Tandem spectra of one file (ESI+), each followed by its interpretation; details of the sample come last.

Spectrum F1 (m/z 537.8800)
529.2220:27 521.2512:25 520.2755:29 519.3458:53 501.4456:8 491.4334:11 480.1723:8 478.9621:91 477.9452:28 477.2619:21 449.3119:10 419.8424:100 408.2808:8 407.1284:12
Likely inorganic or metal-containing ion. This scan alone may not settle the call. (p = 0.78). Eluted at 546 s.

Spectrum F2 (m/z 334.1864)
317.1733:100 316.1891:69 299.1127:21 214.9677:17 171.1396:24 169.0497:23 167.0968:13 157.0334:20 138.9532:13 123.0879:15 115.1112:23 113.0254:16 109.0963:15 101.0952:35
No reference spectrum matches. No formula scored well. Eluted at 547 s.

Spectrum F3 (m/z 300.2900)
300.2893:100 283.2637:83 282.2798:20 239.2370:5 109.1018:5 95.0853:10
[M+H]+ of C18H37NO2; probably Palmitoylethanolamide, CCCCCCCCCCCCCCCC(=O)NCCO or a near isomer. Class: Organonitrogen compounds. (p = 0.74). Eluted at 548 s.
Peak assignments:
95.0853 C7H11+
109.1018 C8H13+
239.2370 C16H31O+ loss of C2H7NO
282.2798 C18H36NO+ loss of H2O
283.2637 C18H35O2+ loss of NH3
300.2893 C18H38NO2+ (precursor)
Structure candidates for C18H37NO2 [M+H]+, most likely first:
Palmitoylethanolamide, CCCCCCCCCCCCCCCC(=O)NCCO, p=0.74
2-aminoethyl hexadecanoate, CCCCCCCCCCCCCCCC(=O)OCCN, p=0.04
not listed, p=0.22

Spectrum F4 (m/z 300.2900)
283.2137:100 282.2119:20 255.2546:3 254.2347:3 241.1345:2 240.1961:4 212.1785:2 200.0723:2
The ion is C18H38NO2+. This scan alone may not settle the call. Eluted at 549 s.

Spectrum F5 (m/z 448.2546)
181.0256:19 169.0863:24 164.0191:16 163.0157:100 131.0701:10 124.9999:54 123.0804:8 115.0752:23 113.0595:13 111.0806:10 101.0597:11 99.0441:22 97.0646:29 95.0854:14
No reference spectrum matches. No formula scored well. By mass alone: 169.0863 C9H13O3+, 131.0701 C6H11O3+, 123.0804 C8H11O+, 115.0752 C6H11O2+, 113.0595 C6H9O2+, 111.0806 C7H11O+, 101.0597 C5H9O2+, 99.0441 C5H7O2+, 97.0646 C6H9O+, 95.0854 C7H11+. Eluted at 549 s.

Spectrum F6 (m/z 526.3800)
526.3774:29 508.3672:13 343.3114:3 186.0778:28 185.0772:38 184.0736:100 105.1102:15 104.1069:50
Best ion formula, uncertain: C26H55NO7P+. The selected precursor is its M+2 isotope peak. (p = 0.79). Eluted at 551 s.

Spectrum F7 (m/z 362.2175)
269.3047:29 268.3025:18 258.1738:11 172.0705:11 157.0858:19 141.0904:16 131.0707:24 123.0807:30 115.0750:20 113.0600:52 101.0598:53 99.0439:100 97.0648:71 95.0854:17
C17H32NO7+; most likely C17H28O7 as [M+NH4]+. No structure assigned. (p = 0.77). Eluted at 554 s.
Peak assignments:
95.0854 C7H11+
97.0648 C6H9O+
99.0439 C5H7O2+
101.0598 C5H9O2+
113.0600 C6H9O2+
115.0750 C6H11O2+
123.0807 C8H11O+
131.0707 C6H11O3+
141.0904 C8H13O2+
157.0858 C8H13O3+

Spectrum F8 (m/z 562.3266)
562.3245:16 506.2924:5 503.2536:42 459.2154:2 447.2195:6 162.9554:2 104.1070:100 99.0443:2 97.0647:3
A weak lead: LPC 18:0, C26H54NO7P, [M+K]+. (p = 0.69). Eluted at 555 s.
Peak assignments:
104.1070 C5H14NO+
503.2536 C23H45KO7P+ loss of C3H9N
562.3245 C26H54KNO7P+ (precursor)

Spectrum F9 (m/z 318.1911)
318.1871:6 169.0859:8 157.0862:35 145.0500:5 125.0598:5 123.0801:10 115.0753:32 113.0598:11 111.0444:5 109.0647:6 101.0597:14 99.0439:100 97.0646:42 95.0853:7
C15H28NO6+; most likely C15H24O6 as [M+NH4]+. No structure assigned. (p = 0.87). Eluted at 557 s.
Peak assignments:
95.0853 C7H11+
97.0646 C6H9O+
99.0439 C5H7O2+
101.0597 C5H9O2+
109.0647 C7H9O+
111.0444 C6H7O2+
113.0598 C6H9O2+
115.0753 C6H11O2+
123.0801 C8H11O+
125.0598 C7H9O2+
145.0500 C6H9O4+
157.0862 C8H13O3+
169.0859 C9H13O3+
Structure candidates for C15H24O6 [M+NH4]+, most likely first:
CC=COC1C(C2COC(C)(C)O2)OC2OC(C)(C)OC21, p=0.11
not listed, p=0.89

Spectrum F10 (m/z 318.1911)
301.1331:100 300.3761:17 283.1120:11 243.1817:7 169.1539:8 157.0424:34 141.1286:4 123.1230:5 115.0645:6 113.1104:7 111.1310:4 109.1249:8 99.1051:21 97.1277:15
The ion is C15H28NO6+. This scan alone may not settle the call. Much of the strong signal is not assigned to this ion. Eluted at 558 s.

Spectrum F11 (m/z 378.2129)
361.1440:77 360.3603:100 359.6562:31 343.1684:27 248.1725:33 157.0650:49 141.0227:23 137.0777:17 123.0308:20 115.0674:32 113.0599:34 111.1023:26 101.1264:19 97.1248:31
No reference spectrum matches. No formula scored well. By mass alone: 113.0599 C6H9O2+. Eluted at 561 s.

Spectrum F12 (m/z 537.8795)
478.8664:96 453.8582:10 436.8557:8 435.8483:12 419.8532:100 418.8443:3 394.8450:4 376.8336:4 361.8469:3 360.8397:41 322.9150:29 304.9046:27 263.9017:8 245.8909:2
Likely inorganic or metal-containing ion. (p = 0.80). Eluted at 562 s.

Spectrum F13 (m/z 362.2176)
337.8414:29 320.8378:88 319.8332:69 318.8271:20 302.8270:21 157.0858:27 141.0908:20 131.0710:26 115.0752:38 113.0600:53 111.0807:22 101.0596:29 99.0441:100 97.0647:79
C17H32NO7+; most likely C17H28O7 as [M+NH4]+. No structure assigned. This scan alone may not settle the call. (p = 0.75). Eluted at 563 s.
Peak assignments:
97.0647 C6H9O+
99.0441 C5H7O2+
101.0596 C5H9O2+
111.0807 C7H11O+
113.0600 C6H9O2+
115.0752 C6H11O2+
131.0710 C6H11O3+
141.0908 C8H13O2+
157.0858 C8H13O3+

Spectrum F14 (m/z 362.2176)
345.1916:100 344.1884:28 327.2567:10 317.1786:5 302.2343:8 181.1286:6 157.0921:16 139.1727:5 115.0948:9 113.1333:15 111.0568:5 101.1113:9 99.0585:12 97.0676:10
C17H32NO7+; most likely C17H28O7 as [M+NH4]+. No structure assigned. This scan alone may not settle the call. (p = 0.75). Eluted at 564 s.
Peak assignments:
113.1333 C8H17+
345.1916 C17H29O7+ loss of NH3

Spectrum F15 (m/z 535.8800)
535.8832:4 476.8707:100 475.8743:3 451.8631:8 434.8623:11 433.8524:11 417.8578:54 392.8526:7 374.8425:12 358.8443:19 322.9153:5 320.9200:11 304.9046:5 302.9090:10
Likely inorganic or metal-containing ion. (p = 0.80). Eluted at 564 s.

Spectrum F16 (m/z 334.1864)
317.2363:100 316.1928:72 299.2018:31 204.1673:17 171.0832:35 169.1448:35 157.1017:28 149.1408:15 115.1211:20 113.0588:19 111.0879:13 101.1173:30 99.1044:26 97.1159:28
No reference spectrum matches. No formula scored well. By mass alone: 169.1448 C8H17N4+. Eluted at 566 s.

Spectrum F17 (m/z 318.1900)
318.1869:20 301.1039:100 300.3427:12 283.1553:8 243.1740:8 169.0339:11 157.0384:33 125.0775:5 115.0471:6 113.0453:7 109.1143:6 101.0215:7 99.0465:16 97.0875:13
The ion is C15H28NO6+. This scan alone may not settle the call. Much of the strong signal is not assigned to this ion. Eluted at 567 s.

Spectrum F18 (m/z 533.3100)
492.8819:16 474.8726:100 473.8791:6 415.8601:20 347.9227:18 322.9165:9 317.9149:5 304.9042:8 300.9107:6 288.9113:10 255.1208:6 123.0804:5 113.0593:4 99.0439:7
Best ion formula, uncertain: C30H45O8+. This scan alone may not settle the call. Eluted at 571 s.

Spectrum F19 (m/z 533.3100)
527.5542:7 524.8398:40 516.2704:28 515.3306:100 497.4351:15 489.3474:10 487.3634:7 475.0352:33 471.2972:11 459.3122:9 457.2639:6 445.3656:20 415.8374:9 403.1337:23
Best ion formula, uncertain: C30H45O8+. This scan alone may not settle the call. Eluted at 572 s.

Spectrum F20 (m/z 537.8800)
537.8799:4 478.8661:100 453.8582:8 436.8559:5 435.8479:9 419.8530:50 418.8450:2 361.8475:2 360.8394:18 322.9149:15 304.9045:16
Likely inorganic or metal-containing ion. (p = 0.80). Eluted at 573 s.

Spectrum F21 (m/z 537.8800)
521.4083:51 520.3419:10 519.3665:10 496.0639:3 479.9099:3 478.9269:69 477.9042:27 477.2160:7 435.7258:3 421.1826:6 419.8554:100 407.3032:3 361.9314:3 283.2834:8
Likely inorganic or metal-containing ion. This scan alone may not settle the call. (p = 0.78). Eluted at 573 s.

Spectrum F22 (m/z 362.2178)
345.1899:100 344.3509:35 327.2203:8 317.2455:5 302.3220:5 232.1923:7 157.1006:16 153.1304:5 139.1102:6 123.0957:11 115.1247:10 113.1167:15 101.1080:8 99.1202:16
C17H32NO7+; most likely C17H28O7 as [M+NH4]+. No structure assigned. This scan alone may not settle the call. (p = 0.74). Eluted at 574 s.
Peak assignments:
157.1006 C12H13+
345.1899 C17H29O7+ loss of NH3

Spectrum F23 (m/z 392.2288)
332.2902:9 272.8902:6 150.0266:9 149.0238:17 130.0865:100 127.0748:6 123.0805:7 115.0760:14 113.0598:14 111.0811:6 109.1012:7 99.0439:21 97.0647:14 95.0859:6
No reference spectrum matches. Tentative formulas, best first: C18H34NO8+ (71% of fragment height); C19H38NO3S2+ (71% of fragment height). By mass alone: 130.0865 C6H12NO2+, 123.0805 C8H11O+, 115.0760 C6H11O2+, 113.0598 C6H9O2+, 111.0811 C7H11O+, 109.1012 C8H13+, 99.0439 C5H7O2+, 97.0647 C6H9O+, 95.0859 C7H11+. Eluted at 574 s.

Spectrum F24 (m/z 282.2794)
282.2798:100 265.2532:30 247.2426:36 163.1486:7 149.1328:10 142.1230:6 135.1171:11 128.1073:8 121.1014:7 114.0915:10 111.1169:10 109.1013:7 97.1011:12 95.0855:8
A weak lead: FA 18:1 amide, C18H35NO, [M+H]+. (p = 0.53). Eluted at 576 s.
Peak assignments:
95.0855 C7H11+
97.1011 C7H13+
109.1013 C8H13+
111.1169 C8H15+
114.0915 C6H12NO+
121.1014 C9H13+
128.1073 C7H14NO+
135.1171 C10H15+
142.1230 C8H16NO+
149.1328 C11H17+
247.2426 C18H31+ loss of H2O + NH3
265.2532 C18H33O+ loss of NH3
282.2798 C18H36NO+ (precursor)

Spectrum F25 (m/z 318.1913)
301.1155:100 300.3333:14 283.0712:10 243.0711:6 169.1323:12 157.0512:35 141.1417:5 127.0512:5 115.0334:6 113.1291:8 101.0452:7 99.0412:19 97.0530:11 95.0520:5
The ion is C15H28NO6+. This scan alone may not settle the call. Much of the strong signal is not assigned to this ion. Eluted at 578 s.

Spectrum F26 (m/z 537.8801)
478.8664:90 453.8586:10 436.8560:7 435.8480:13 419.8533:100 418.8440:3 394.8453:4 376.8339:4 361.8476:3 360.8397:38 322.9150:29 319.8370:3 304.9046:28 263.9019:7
Likely inorganic or metal-containing ion. (p = 0.80). Eluted at 583 s.

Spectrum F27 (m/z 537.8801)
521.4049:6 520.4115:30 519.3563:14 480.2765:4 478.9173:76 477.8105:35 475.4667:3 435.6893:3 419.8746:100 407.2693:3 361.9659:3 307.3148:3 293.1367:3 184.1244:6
Likely inorganic or metal-containing ion. This scan alone may not settle the call. (p = 0.78). Eluted at 584 s.

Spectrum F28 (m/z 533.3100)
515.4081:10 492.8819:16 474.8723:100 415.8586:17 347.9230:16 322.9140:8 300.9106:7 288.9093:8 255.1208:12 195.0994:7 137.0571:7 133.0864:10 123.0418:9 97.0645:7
Best ion formula, uncertain: C30H45O8+. This scan alone may not settle the call. Eluted at 585 s.

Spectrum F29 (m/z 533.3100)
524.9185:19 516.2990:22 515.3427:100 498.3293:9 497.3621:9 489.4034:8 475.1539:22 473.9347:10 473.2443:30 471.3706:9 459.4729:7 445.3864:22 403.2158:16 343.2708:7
Best ion formula, uncertain: C30H45O8+. This scan alone may not settle the call. Eluted at 586 s.

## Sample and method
Organism: Homo sapiens
MS platform: LTQ Velos ETD
Sample: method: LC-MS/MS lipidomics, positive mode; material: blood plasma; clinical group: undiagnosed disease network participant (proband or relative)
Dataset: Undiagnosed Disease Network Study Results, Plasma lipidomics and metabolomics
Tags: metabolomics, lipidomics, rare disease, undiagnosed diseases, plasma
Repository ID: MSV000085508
